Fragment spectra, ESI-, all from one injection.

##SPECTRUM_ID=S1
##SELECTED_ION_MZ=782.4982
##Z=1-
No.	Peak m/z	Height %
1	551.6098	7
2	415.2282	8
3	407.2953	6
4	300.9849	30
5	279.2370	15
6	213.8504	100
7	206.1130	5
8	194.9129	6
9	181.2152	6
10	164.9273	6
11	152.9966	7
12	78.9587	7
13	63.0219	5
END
Ion formula probably C42H73NO10P-. Much of the strong signal is not assigned to this ion. Retention 8.7 min. CE 40.

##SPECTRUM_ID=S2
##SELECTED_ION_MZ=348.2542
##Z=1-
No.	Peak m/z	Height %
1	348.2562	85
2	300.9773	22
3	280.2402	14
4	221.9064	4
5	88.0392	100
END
Candidate ion formulas, none certain: C21H34NO3- (42% of fragment height). The first would be C21H35NO3 as [M-H]-. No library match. Retention 8.7 min. CE 40.

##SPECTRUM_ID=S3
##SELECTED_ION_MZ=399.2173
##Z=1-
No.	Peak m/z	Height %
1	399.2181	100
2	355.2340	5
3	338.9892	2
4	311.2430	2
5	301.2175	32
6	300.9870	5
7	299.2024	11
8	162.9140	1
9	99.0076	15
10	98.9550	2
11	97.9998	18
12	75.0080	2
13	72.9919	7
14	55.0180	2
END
Formula: undetermined. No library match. Retention 8.8 min. CE 40.

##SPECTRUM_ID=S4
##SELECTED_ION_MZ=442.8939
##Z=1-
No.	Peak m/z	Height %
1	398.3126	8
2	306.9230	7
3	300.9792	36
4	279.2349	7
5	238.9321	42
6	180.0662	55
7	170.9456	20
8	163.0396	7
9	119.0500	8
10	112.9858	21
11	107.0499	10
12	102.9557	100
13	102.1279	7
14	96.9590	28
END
Likely inorganic or metal-containing ion. The spectrum may be mixed. Retention 8.8 min. CE 40.

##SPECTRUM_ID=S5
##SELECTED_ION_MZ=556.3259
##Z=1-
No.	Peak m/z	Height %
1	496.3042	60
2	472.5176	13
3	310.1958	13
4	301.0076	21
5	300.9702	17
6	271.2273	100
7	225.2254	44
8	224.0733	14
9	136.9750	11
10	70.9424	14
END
Composition C25H51NO10P-; not identified further. A better scan would help confirm this. Retention 8.8 min. CE 40.

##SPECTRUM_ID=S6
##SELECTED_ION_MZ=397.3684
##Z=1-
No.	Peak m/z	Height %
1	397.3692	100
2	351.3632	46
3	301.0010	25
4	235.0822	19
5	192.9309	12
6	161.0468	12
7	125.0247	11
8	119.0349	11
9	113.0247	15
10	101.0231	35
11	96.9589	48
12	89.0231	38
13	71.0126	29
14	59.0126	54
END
Formula: undetermined. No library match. The spectrum may be mixed. Retention 8.8 min. CE 40.

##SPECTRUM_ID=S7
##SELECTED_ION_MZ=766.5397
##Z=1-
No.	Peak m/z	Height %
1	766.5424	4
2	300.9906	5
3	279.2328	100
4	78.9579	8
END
Composition C43H77NO8P-; not identified further. Retention 8.8 min. CE 40.

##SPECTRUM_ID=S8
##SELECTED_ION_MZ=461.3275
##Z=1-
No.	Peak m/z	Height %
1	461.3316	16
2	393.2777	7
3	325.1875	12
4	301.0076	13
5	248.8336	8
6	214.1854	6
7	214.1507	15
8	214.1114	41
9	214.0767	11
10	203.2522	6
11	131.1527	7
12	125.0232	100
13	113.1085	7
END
Ion formula probably C28H45O5-. A better scan would help confirm this. The spectrum may be mixed. Retention 8.9 min. CE 40.
Peak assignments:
  393.2777 C27H37O2-
  125.0232 C6H5O3-
Possible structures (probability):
  2,5,7-trihydroxy-2-nonadecyl-3H-chromen-4-one, CCCCCCCCCCCCCCCCCCCC1(O)CC(=O)c2c(O)cc(O)cc2O1 as [M-H]-, p=12%
  Paricalcitol, CC(C=CC(C)C(C)(C)O)C1CCC2C(=CC=C3CC(O)CC(O)C3)CCCC21C as [M+HCOO]-, p=7%
  none of these, p=81%

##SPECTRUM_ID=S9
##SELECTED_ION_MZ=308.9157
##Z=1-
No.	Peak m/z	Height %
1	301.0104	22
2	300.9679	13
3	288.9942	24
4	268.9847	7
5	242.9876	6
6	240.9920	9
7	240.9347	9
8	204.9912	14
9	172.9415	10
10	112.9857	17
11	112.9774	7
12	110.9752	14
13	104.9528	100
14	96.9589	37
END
Likely inorganic or metal-containing ion. The spectrum may be mixed. Retention 8.9 min. CE 40.

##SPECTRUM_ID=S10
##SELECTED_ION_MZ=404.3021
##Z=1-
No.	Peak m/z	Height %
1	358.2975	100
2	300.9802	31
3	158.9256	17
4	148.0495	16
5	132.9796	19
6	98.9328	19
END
Ion formula probably C21H42NO6-. Much of the strong signal is not assigned to this ion. Retention 8.9 min. CE 40.

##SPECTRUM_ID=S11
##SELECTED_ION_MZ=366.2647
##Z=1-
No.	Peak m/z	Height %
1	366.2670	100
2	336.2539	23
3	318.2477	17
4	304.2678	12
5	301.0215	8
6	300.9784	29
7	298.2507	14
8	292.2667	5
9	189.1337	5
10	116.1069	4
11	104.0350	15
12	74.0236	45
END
Formula: undetermined. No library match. Retention 8.9 min. CE 40.

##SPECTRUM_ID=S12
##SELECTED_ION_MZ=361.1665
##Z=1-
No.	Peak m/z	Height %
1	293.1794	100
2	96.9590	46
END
Composition C15H30NaO6S-; not identified further. This ion alone may not settle the call. Retention 9.0 min. CE 40.

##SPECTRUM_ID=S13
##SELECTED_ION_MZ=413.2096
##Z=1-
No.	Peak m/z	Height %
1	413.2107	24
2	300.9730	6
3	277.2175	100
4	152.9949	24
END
Ion formula probably C21H34O6P-. This ion alone may not settle the call. Retention 9.0 min. CE 40.

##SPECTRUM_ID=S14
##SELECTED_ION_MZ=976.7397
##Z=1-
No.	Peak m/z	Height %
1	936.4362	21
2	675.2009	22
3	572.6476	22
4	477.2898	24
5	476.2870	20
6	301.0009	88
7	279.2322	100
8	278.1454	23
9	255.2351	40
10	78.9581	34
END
Ion formula probably C57H103NO9P-. A better scan would help confirm this. Retention 9.1 min. CE 40.

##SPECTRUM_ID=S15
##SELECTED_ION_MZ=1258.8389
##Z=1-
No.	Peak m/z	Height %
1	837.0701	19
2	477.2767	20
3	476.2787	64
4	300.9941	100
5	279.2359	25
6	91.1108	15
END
Ion formula probably C64H112N11O14-. Retention 9.1 min. CE 40.
Peak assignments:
  300.9941 C9H5N2O10-
Possible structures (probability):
  CC=C=CCC(C)C(O)C1C(=O)NC(CC)C(=O)N(C)CC(=O)N(C)C(CC(C)C)C(=O)NC(C(C)C)C(=O)N(C)C(CC(C)C)C(=O)NC(C)C(=O)NC(C)C(=O)N(C)C(CC(C)C)C(=O)N(C)C(CC(C)C)C(=O)N(C)C(C(C)C)C(=O)N1C as [M+HCOO]-, p=8%
  Voclosporin, C=CC=CCC(C)C(O)C1C(=O)NC(CC)C(=O)N(C)CC(=O)N(C)C(CC(C)C)C(=O)NC(C(C)C)C(=O)N(C)C(CC(C)C)C(=O)NC(C)C(=O)NC(C)C(=O)N(C)C(CC(C)C)C(=O)N(C)C(CC(C)C)C(=O)N(C)C(C(C)C)C(=O)N1C as [M+HCOO]-, p=4%
  CCC1NC(=O)C(C(O)C(C)CC=CCCC(=O)O)N(C)C(=O)C(C(C)C)N(C)C(=O)C(CC(C)C)N(C)C(=O)C(CC(C)C)N(C)C(=O)C(C)NC(=O)C(C)NC(=O)C(CC(C)C)N(C)C(=O)C(C(C)C)NC(=O)C(CC(C)C)N(C)C(=O)CN(C)C1=O as [M-H]-, p=3%
  none of these, p=85%

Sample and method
Species: Triticum aestivum
MS platform: Thermo Q Exactive HF-X Orbitrap
Sample: material: grain; strain: Zhoumai 22; extract: 80% methanol; method: negative polarity, C18; cultivar: ZM22; sample source: wheat grains
Project: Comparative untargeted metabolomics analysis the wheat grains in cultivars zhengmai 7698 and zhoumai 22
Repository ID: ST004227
